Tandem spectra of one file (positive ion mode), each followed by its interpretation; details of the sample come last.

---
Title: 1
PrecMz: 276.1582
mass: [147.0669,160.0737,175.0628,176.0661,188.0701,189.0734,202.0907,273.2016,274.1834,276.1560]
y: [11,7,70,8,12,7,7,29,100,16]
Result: Likely formula C16H21NO3 ([M+H]+, ion C16H22NO3+). RT 4.3 min.

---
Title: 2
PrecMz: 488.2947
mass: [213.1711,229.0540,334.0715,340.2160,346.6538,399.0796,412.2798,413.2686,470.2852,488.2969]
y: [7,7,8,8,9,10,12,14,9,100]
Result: Tentative composition C26H43NNaO6+. This scan alone may not settle the call. Confidence 0.79. RT 3.6 min.
Structure candidates for C26H43NO6 [M+Na]+, most likely first: glycocholic acid, CC(CCC(=O)NCC(=O)O)C1CCC2C3C(O)CC4CC(O)CCC4(C)C3CC(O)C12C, p=0.13 | none of these, p=0.87
Fragment ions: 470.2852 = C26H41NNaO5+ (H2O lost) | 488.2969 = precursor

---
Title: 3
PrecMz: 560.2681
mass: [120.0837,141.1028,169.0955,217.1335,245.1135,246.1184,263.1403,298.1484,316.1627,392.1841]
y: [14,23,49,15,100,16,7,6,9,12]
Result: Likely CC(N)C(=O)N1CCCC1C(=O)NC(Cc1ccccc1)C(=O)N1CCCC1C(=O)NC(CCC(=O)O)C(=O)O or a close isomer (C27H37N5O8, [M+H]+). Likely class: Polypeptides. Confidence 0.75. RT 2.3 min.
Structure candidates for C27H37N5O8 [M+H]+, most likely first: CC(N)C(=O)N1CCCC1C(=O)NC(Cc1ccccc1)C(=O)N1CCCC1C(=O)NC(CCC(=O)O)C(=O)O, p=0.75 | none of these, p=0.25
Fragment ions: 141.1028 = C7H13N2O+ | 217.1335 = C13H17N2O+ | 245.1135 = C10H17N2O5+

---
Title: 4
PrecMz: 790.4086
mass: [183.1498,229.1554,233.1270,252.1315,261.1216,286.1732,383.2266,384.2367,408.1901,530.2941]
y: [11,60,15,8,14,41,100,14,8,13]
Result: [M+H]+ of C41H55N7O9; a weak lead is CCC(C)C(NC(=O)C1CCCN1C(=O)CNC(=O)C1CCCN1C(=O)C(Cc1ccccc1)NC(=O)C1CCCN1C(=O)C(N)Cc1ccc(O)cc1)C(=O)O or something close to it. Confidence 0.58. RT 2.9 min.
Structure candidates for C41H55N7O9 [M+H]+, most likely first: CCC(C)C(NC(=O)C1CCCN1C(=O)CNC(=O)C1CCCN1C(=O)C(Cc1ccccc1)NC(=O)C1CCCN1C(=O)C(N)Cc1ccc(O)cc1)C(=O)O, p=0.58 | CC(C)CC(NC(=O)C1CCCN1C(=O)CNC(=O)C1CCCN1C(=O)C(Cc1ccccc1)NC(=O)C1CCCN1C(=O)C(N)Cc1ccc(O)cc1)C(=O)O (in silico), p=0.03 | none of these, p=0.39
Fragment ions: 183.1498 = C10H19N2O+ | 229.1554 = C11H21N2O3+

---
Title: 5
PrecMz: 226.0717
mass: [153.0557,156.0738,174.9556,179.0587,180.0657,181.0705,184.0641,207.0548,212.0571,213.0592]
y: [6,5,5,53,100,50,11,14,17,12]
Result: Tentative composition C13H9N2O2+. The selected precursor is its M+1 isotope peak. RT 3.7 min.

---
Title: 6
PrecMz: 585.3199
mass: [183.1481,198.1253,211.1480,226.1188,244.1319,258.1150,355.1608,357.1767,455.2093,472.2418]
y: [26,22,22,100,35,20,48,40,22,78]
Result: Likely formula C26H44N6O9 ([M+H]+, ion C26H45N6O9+). This scan alone may not settle the call. Confidence 0.87. RT 2.2 min.
Structure candidates for C26H44N6O9 [M+H]+, most likely first: CCC(C)C(N)C(=O)N1CCCC1C(=O)NC(CCC(N)=O)C(=O)NC(CCC(=O)O)C(=O)NC(C(=O)O)C(C)C (in silico), p=0.06 | CC(C)CC(N)C(=O)N1CCCC1C(=O)NC(CCC(N)=O)C(=O)NC(CCC(=O)O)C(=O)NC(C(=O)O)C(C)C (in silico), p=0.04 | none of these, p=0.90
Fragment ions: 183.1481 = C10H19N2O+ | 211.1480 = C16H19+ | 226.1188 = C10H16N3O3+ | 455.2093 = C20H31N4O8+

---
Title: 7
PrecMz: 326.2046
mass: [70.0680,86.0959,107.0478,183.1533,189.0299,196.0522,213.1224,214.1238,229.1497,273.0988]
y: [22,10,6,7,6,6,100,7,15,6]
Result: Tentative composition C16H28N3O4+. Confidence 0.59. RT 1.9 min.
Structure candidates for C16H27N3O4 [M+H]+, most likely first: Ile-Pro-Pro, CCC(C)C(N)C(=O)N1CCCC1C(=O)N1CCCC1C(=O)O, p=0.32 | Leu-Pro-Pro, CC(C)CC(N)C(=O)N1CCCC1C(=O)N1CCCC1C(=O)O, p=0.21 | none of these, p=0.47
Fragment ions: 86.0959 = C5H12N+ | 213.1224 = C10H17N2O3+

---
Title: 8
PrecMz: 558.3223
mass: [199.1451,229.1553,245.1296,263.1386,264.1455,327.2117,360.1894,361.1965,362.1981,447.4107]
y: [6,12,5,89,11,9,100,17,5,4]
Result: Tentative composition C24H44N7O8+. The call may need more than this one scan. Confidence 0.55. RT 2.6 min.
Fragment ions: 199.1451 = C10H19N2O2+ | 229.1553 = C11H21N2O3+ | 263.1386 = C14H19N2O3+ | 360.1894 = C14H26N5O6+ | 361.1965 = C16H29N2O7+

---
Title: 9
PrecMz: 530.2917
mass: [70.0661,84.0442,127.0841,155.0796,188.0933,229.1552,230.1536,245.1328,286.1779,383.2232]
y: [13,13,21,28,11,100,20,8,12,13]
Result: Tentative composition C22H40N7O8+. The call may need more than this one scan. Confidence 0.61. RT 2.5 min.
Fragment ions: 70.0661 = C4H8N+ | 84.0442 = C4H6NO+ | 229.1552 = C11H21N2O3+ | 230.1536 = C15H20NO+

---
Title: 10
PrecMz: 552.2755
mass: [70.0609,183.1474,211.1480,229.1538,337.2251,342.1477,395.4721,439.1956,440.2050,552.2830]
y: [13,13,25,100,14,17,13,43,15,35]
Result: [M+Na]+ of C27H39N5O6; a weak lead is CCC(C)C(NC(=O)C1CCCN1C(=O)CNC(=O)C1CCCN1C(=O)C(N)Cc1ccccc1)C(=O)O or something close to it. This ion alone may not settle the call. Confidence 0.51. RT 2.8 min.

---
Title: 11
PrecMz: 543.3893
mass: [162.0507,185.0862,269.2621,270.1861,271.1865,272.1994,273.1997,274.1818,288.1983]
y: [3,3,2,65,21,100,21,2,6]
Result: Tentative composition C36H51N2O2+. Confidence 0.82. RT 4.5 min.
Fragment ions: 270.1861 = C18H24NO+ | 272.1994 = C18H26NO+ | 288.1983 = C18H26NO2+

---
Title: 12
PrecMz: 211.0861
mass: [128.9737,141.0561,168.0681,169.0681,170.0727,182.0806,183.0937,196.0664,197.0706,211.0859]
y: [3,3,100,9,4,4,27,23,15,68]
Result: [M+H]+ of C13H10N2O, probably Pyocyanin, C[n+]1c2ccccc2nc2c([O-])cccc21. Confidence 0.88. RT 1.7 min.
Structure candidates for C13H10N2O [M+H]+, most likely first: Pyocyanin, C[n+]1c2ccccc2nc2c([O-])cccc21, p=0.88 | none of these, p=0.12
Fragment ions: 183.0937 = C12H11N2+ (CO lost) | 197.0706 = C12H9N2O+ (CH2 lost) | 211.0859 = precursor

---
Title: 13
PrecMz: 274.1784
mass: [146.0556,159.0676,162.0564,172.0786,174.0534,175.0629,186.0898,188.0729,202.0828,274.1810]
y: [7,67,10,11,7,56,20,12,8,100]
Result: Tentative composition C17H24NO2+. This scan alone may not settle the call. Confidence 0.77. RT 4.1 min.
Structure candidates for C17H23NO2 [M+H]+, most likely first: 1-hydroxy-2-octylquinolin-4-one, CCCCCCCCc1cc(=O)c2ccccc2n1O, p=0.05 | 3-hydroxy-2-octyl-1H-quinolin-4-one, CCCCCCCCc1nc2ccccc2c(O)c1O (in silico), p=0.04 | 2-n-octyl-4-hydroxyquinoline N-oxide, CCCCCCCCc1cc(O)c2ccccc2[n+]1[O-], p=0.03 | none of these, p=0.88
Fragment ions: 162.0564 = C9H8NO2+ | 174.0534 = C10H8NO2+ | 186.0898 = C12H12NO+ (C5H12O lost)

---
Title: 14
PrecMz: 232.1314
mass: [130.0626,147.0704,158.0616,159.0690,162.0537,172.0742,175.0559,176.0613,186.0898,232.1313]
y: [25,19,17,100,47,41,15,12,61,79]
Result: [M+H]+ of C14H17NO2; best candidate, uncertain: 1-hydroxy-2-pentylquinolin-4-one, CCCCCc1cc(=O)c2ccccc2n1O. Likely class: Quinolines and derivatives. Confidence 0.55. RT 3.3 min.
Structure candidates for C14H17NO2 [M+H]+, most likely first: 1-hydroxy-2-pentylquinolin-4-one, CCCCCc1cc(=O)c2ccccc2n1O, p=0.55 | none of these, p=0.45
Fragment ions: 158.0616 = C10H8NO+ (C4H10O lost) | 162.0537 = C9H8NO2+ (C5H10 lost) | 172.0742 = C11H10NO+ (C3H8O lost) | 186.0898 = C12H12NO+ (C2H6O lost) | 232.1313 = precursor

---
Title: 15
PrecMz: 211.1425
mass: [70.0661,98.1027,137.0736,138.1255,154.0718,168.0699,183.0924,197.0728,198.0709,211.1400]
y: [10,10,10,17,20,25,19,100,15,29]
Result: Tentative composition C11H19N2O2+. This scan alone may not settle the call. Some main peaks are unassigned, so the spectrum may be mixed. RT 2.3 min.

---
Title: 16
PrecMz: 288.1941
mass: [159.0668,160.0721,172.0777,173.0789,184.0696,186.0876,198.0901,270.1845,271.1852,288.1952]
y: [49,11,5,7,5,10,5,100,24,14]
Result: Tentative composition C18H26NO2+. This scan alone may not settle the call. Confidence 0.81. RT 3.7 min.
Fragment ions: 270.1845 = C18H24NO+ (H2O lost) | 288.1952 = precursor

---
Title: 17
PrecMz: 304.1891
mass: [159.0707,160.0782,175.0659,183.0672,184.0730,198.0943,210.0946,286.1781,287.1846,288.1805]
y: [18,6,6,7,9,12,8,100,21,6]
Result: Composition C18H26NO3+; not identified further. This scan alone may not settle the call. Confidence 0.91. RT 3.9 min.
Fragment ions: 286.1781 = C18H24NO2+ (H2O lost)

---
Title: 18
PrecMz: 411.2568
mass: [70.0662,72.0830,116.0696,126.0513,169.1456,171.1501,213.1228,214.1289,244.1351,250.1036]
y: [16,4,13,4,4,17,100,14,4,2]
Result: Likely CC(C)C(N)C(=O)NC(C(=O)N1CCCC1C(=O)N1CCCC1C(=O)O)C(C)C or a close isomer (C20H34N4O5, [M+H]+). Confidence 0.73. RT 1.9 min.
Structure candidates for C20H34N4O5 [M+H]+, most likely first: CC(C)C(N)C(=O)NC(C(=O)N1CCCC1C(=O)N1CCCC1C(=O)O)C(C)C, p=0.73 | none of these, p=0.27
Fragment ions: 70.0662 = C4H8N+ | 116.0696 = C5H10NO2+ | 171.1501 = C9H19N2O+ | 213.1228 = C10H17N2O3+

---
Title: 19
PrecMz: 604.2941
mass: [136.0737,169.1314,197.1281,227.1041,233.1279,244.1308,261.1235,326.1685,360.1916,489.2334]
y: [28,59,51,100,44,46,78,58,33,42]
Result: Likely beta-casochemotide-1, CC(C)C(NC(=O)C1CCCN1C(=O)C(N)Cc1ccc(O)cc1)C(=O)NC(CCC(=O)O)C(=O)N1CCCC1C(=O)O or a close isomer (C29H41N5O9, [M+H]+). Confidence 0.71. RT 2.3 min.
Structure candidates for C29H41N5O9 [M+H]+, most likely first: beta-casochemotide-1, CC(C)C(NC(=O)C1CCCN1C(=O)C(N)Cc1ccc(O)cc1)C(=O)NC(CCC(=O)O)C(=O)N1CCCC1C(=O)O, p=0.71 | none of these, p=0.29
Fragment ions: 197.1281 = C10H17N2O2+ | 233.1279 = C13H17N2O2+ | 261.1235 = C14H17N2O3+ | 489.2334 = C24H33N4O7+

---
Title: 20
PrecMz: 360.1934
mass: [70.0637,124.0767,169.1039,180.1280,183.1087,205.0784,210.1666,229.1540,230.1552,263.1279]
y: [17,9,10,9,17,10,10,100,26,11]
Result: Tentative composition C16H30N3O4S+. This scan alone may not settle the call. Confidence 0.61. RT 2.2 min.
Structure candidates for C16H29N3O4S [M+H]+, most likely first: Met-Pro-Ile, CCC(C)C(NC(=O)C1CCCN1C(=O)C(N)CCSC)C(=O)O, p=0.11 | CSCCC(N)C(=O)N1CCC(C(=O)NC(C(=O)O)C(C)C)CC1, p=0.07 | Met-Pro-Leu, CSCCC(N)C(=O)N1CCCC1C(=O)NC(CC(C)C)C(=O)O, p=0.05 | none of these, p=0.77
Fragment ions: 70.0637 = C4H8N+ | 124.0767 = C7H10NO+ | 169.1039 = C10H17S+ | 229.1540 = C11H21N2O3+

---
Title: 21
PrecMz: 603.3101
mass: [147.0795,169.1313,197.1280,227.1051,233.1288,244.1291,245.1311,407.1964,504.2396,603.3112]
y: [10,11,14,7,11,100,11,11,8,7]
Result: Tentative composition C29H43N6O8+. This scan alone may not settle the call. Confidence 0.71. RT 2.0 min.
Structure candidates for C29H42N6O8 [M+H]+, most likely first: CC(C)C(N)C(=O)N1CCCC1C(=O)NC(Cc1ccc(O)cc1)C(=O)N1CCCC1C(=O)NC(CCC(N)=O)C(=O)O, p=0.24 | none of these, p=0.76
Fragment ions: 147.0795 = C10H11O+ | 197.1280 = C10H17N2O2+ | 233.1288 = C13H17N2O2+ | 244.1291 = C10H18N3O4+ | 603.3112 = precursor

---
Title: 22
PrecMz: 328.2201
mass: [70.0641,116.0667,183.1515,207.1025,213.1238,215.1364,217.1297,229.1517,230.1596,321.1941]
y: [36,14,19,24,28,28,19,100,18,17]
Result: Tentative composition C16H30N3O4+. Some main peaks are unassigned, so the spectrum may be mixed. RT 2.1 min.

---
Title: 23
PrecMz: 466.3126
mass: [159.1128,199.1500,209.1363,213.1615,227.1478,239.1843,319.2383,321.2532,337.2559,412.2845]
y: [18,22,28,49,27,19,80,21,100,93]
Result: [M+H]+ of C26H43NO6, probably glycocholic acid, CC(CCC(=O)NCC(=O)O)C1CCC2C3C(O)CC4CC(O)CCC4(C)C3CC(O)C12C. Confidence 0.78. RT 3.5 min.
Structure candidates for C26H43NO6 [M+H]+, most likely first: glycocholic acid, CC(CCC(=O)NCC(=O)O)C1CCC2C3C(O)CC4CC(O)CCC4(C)C3CC(O)C12C, p=0.78 | CC(CCC(=O)NCC(=O)O)C1CCC2C3(O)CCC4CC(O)CCC4(C)C3CC(O)C12C, p=0.05 | none of these, p=0.17
Fragment ions: 199.1500 = C15H19+ | 209.1363 = C9H21O5+ | 213.1615 = C16H21+ | 319.2383 = C24H31+ | 412.2845 = C26H38NO3+ (3 H2O lost)

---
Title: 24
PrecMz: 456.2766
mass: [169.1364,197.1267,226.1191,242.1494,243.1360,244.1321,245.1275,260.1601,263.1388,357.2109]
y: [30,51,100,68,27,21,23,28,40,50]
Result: Likely formula C21H37N5O6 ([M+H]+, ion C21H38N5O6+). Confidence 0.78. RT 2.3 min.
Structure candidates for C21H37N5O6 [M+H]+, most likely first: CC(C)CC(NC(=O)C(CCC(N)=O)NC(=O)C1CCCN1C(=O)C(N)C(C)C)C(=O)O (in silico), p=0.07 | CCC(C)C(NC(=O)C(CCC(N)=O)NC(=O)C1CCCN1C(=O)C(N)C(C)C)C(=O)O (in silico), p=0.04 | none of these, p=0.89
Fragment ions: 226.1191 = C10H16N3O3+ | 242.1494 = C11H20N3O3+ | 244.1321 = C15H18NO2+ | 245.1275 = C14H17N2O2+ | 260.1601 = C11H22N3O4+ | 263.1388 = C14H19N2O3+ | 357.2109 = C16H29N4O5+ (C5H9NO lost)

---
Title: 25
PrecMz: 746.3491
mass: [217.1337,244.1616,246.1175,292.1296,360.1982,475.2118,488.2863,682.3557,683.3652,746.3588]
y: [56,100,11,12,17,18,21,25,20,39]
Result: Likely formula C35H51N7O9S ([M+H]+, ion C35H52N7O9S+). This scan alone may not settle the call. Confidence 0.73. RT 2.2 min.
Structure candidates for C35H51N7O9S [M+H]+, most likely first: CS(=O)CCC(NC(=O)C1CCC(=O)N1)C(=O)N1CCCC1C(=O)NC(Cc1ccccc1)C(=O)N1CCCC1C(=O)NC(CCCCN)C(=O)O (in silico), p=0.16 | none of these, p=0.84
Fragment ions: 217.1337 = C13H17N2O+ | 244.1616 = C10H22N5S+ | 746.3588 = precursor

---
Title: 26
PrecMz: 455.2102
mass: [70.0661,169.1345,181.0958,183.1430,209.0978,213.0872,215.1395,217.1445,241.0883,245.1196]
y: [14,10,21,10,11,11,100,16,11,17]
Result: Likely formula C20H30N4O8 ([M+H]+, ion C20H31N4O8+). This scan alone may not settle the call. Confidence 0.80. RT 2.0 min.
Structure candidates for C20H30N4O8 [M+H]+, most likely first: CC(C)C(NC(=O)C1CCCN1C(=O)C(CCC(=O)O)NC(=O)C1CCC(=O)N1)C(=O)O (in silico), p=0.13 | none of these, p=0.87
Fragment ions: 70.0661 = C4H8N+ | 169.1345 = C9H17N2O+ | 181.0958 = C9H13N2O2+ | 209.0978 = C15H13O+ | 213.0872 = C9H13N2O4+ | 215.1395 = C10H19N2O3+

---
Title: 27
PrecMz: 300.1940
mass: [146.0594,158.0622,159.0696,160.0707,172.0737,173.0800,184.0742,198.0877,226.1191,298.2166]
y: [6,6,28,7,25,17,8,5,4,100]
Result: Tentative composition C19H26NO2+. This scan alone may not settle the call. Some main peaks are unassigned, so the spectrum may be mixed. RT 4.5 min.

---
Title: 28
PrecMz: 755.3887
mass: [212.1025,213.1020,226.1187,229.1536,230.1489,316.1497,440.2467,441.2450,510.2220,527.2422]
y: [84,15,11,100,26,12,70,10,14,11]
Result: Likely formula C33H54N8O12 ([M+H]+, ion C33H55N8O12+). Confidence 0.84. RT 2.5 min.
Fragment ions: 212.1025 = C9H14N3O3+ | 213.1020 = C13H13N2O+ | 226.1187 = C10H16N3O3+ | 230.1489 = C10H20N3O3+ | 510.2220 = C22H32N5O9+

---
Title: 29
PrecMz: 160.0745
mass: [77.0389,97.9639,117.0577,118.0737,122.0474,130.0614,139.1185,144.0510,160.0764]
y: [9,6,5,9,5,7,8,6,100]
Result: Tentative composition C10H10NO+. This scan alone may not settle the call. RT 2.0 min.

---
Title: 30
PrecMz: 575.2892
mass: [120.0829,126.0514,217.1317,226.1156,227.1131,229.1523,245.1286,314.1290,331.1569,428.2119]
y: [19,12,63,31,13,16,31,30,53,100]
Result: [M+H]+ of C27H38N6O8; a weak lead is NC(=O)CCC(NC(=O)C1CCCN1C(=O)C1CCCN1C(=O)C(N)Cc1ccccc1)C(=O)NC(CO)C(=O)O or something close to it. This scan alone may not settle the call. Confidence 0.62. RT 2.2 min.
Structure candidates for C27H38N6O8 [M+H]+, most likely first: NC(=O)CCC(NC(=O)C1CCCN1C(=O)C1CCCN1C(=O)C(N)Cc1ccccc1)C(=O)NC(CO)C(=O)O, p=0.62 | none of these, p=0.38
Fragment ions: 226.1156 = C5H16N5O5+ | 229.1523 = C11H21N2O3+ | 245.1286 = C14H17N2O2+

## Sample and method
Source: Pseudomonas aeruginosa
Instrument: microTOF LC
Study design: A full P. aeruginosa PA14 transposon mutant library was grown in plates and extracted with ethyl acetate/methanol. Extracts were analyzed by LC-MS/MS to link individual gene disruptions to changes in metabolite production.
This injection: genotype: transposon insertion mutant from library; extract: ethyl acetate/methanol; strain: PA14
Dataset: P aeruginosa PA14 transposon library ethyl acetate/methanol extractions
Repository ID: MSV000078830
